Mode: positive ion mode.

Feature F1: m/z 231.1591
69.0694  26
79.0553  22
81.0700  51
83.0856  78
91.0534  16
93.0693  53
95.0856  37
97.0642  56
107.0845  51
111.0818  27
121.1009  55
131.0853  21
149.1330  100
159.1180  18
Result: Tentatively Dodecanedioic acid, O=C(O)CCCCCCCCCCC(=O)O or a related isomer (C12H22O4, [M+H]+). Likely class: Fatty Acyls. tR 4.8 min.
Possible structures for C12H22O4 [M+H]+ (probability): 0.55 Dodecanedioic acid, O=C(O)CCCCCCCCCCC(=O)O | 0.45 not listed
Fragment ions: 149.1330 C11H17+ loss of CH6O4 | 131.0853 C10H11+ | 121.1009 C9H13+ | 107.0845 C8H11+ | 97.0642 C6H9O+ | 95.0856 C7H11+ | 93.0693 C7H9+ | 91.0534 C7H7+ | 83.0856 C6H11+ | 81.0700 C6H9+ | 69.0694 C5H9+

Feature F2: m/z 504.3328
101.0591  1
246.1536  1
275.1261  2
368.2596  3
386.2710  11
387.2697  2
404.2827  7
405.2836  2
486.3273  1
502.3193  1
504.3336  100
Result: Ion formula probably C29H46NO6+. This scan alone may not settle the call. tR 4.8 min.

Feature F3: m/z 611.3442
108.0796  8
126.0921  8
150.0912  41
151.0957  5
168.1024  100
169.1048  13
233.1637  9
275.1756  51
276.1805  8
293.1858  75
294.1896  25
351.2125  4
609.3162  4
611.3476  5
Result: Ion C33H47N4O7+, likely [M+H]+ of C33H46N4O7; structure open. Likely class: Tetrapyrroles and derivatives. This scan alone may not settle the call. tR 4.8 min.
Fragment ions: 611.3476 precursor | 293.1858 C16H25N2O3+ | 275.1756 C16H23N2O2+ | 233.1637 C14H21N2O+ | 168.1024 C9H14NO2+ | 150.0912 C9H12NO+ | 126.0921 C7H12NO+ | 108.0796 C7H10N+

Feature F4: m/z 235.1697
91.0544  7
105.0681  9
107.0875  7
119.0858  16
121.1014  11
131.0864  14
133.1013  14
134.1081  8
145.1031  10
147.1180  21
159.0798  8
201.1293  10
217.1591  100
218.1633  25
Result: Ion C15H23O2+, likely [M+H]+ of C15H22O2; structure open. This scan alone may not settle the call. tR 4.9 min.
Fragment ions: 217.1591 C15H21O+ loss of H2O | 133.1013 C10H13+ | 121.1014 C9H13+ | 119.0858 C9H11+ | 91.0544 C7H7+

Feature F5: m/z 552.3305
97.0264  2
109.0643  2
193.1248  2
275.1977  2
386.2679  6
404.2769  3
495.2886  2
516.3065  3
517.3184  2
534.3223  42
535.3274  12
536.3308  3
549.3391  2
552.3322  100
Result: Ion formula probably C33H46NO6+. tR 5.2 min.
Fragment ions: 552.3322 precursor | 534.3223 C33H44NO5+ loss of H2O | 386.2679 C24H36NO3+

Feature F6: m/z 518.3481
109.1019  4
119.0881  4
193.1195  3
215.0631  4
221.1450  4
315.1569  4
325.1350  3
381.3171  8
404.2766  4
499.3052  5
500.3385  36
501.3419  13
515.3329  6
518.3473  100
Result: Ion formula probably C30H48NO6+. This scan alone may not settle the call. tR 5.2 min.
Fragment ions: 518.3473 precursor | 500.3385 C30H46NO5+ loss of H2O | 109.1019 C8H13+

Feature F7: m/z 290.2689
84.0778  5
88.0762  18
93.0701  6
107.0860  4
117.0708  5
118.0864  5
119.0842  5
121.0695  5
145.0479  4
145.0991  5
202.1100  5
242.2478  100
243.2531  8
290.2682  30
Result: Ion C16H36NO3+, likely [M+H]+ of C16H35NO3; structure open. Likely class: Organonitrogen compounds. tR 5.4 min.
Possible structures for C16H35NO3 [M+H]+ (probability): 0.46 N,N-bis(2-hydroxyethyl)dodecan-1-amine oxide, CCCCCCCCCCCC[N+]([O-])(CCO)CCO | 0.54 not listed
Fragment ions: 290.2682 precursor | 242.2478 C15H32NO+ loss of CH4O2 | 118.0864 C5H12NO2+ | 107.0860 C8H11+ | 93.0701 C7H9+ | 88.0762 C4H10NO+

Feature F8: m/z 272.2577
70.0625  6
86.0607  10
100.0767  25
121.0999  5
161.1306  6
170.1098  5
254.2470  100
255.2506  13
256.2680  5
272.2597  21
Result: Ion C16H34NO2+, likely [M+H]+ of C16H33NO2; structure open. This scan alone may not settle the call. tR 5.4 min.
Fragment ions: 272.2597 precursor | 254.2470 C16H32NO+ loss of H2O | 86.0607 C4H8NO+

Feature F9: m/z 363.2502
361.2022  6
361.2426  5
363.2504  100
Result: Ion formula probably C20H36NaO4+. This scan alone may not settle the call. tR 5.7 min.

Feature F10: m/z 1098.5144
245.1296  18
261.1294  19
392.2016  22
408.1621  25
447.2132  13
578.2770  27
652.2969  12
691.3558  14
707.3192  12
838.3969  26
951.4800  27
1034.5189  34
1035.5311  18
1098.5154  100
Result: Composition C56H76N9O10S2+; not identified further. Likely class: Carboxylic acids and derivatives. tR 5.7 min.
Fragment ions: 1098.5154 precursor | 1035.5311 C56H75N8O9S+ loss of HNOS

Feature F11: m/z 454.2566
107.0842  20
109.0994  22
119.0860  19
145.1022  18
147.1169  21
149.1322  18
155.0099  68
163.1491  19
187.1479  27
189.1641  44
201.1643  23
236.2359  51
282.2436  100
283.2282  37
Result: Ion formula probably C20H41NO8P+. tR 5.9 min.
Fragment ions: 282.2436 C17H32NO2+ | 236.2359 C16H30N+ | 201.1643 C15H21+ | 189.1641 C14H21+ | 187.1479 C14H19+ | 155.0099 C3H8O5P+ | 149.1322 C11H17+ | 147.1169 C11H15+ | 119.0860 C9H11+

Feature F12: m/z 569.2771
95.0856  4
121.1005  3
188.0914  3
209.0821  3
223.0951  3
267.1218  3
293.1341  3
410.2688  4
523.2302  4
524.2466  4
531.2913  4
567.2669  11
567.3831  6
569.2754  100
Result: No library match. No formula scored well. Low-mass fragments fit 121.1005 C9H13+, 95.0856 C7H11+. tR 5.9 min.

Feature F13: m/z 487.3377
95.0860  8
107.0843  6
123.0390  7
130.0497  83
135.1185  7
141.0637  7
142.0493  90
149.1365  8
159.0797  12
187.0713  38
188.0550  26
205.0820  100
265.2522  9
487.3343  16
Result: Ion C25H47N2O7+, likely [M+H]+ of C25H46N2O7; structure open. Likely class: Carboxylic acids and derivatives. tR 6.0 min.
Possible structures for C25H46N2O7 [M+H]+ (probability): 0.17 CCCCCCC(O)CCCCCCCCCCC(=O)NC(CCC(=O)NCC(=O)O)C(=O)O (in silico) | 0.83 not listed
Fragment ions: 265.2522 C18H33O+ | 205.0820 C7H13N2O5+ | 188.0550 C7H10NO5+ | 187.0713 C7H11N2O4+ | 159.0797 C11H11O+ | 142.0493 C6H8NO3+ | 130.0497 C5H8NO3+ | 123.0390 C2H7N2O4+ | 95.0860 C7H11+

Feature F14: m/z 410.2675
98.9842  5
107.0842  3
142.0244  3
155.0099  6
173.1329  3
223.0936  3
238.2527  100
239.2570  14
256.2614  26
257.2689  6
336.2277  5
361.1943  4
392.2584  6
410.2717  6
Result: Ion C19H41NO6P+, likely [M+H]+ of C19H40NO6P; structure open. This scan alone may not settle the call. tR 6.0 min.
Fragment ions: 238.2527 C16H32N+ | 155.0099 C3H8O5P+ | 98.9842 H4O4P+

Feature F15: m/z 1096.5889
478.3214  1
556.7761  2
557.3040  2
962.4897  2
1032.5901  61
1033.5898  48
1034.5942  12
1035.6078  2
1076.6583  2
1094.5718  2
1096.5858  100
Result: Ion formula probably C56H83N9NaO10S+. tR 6.0 min.

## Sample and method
Organism or sample type: Ceratotherium simum simum
MS platform: maXis
Preparation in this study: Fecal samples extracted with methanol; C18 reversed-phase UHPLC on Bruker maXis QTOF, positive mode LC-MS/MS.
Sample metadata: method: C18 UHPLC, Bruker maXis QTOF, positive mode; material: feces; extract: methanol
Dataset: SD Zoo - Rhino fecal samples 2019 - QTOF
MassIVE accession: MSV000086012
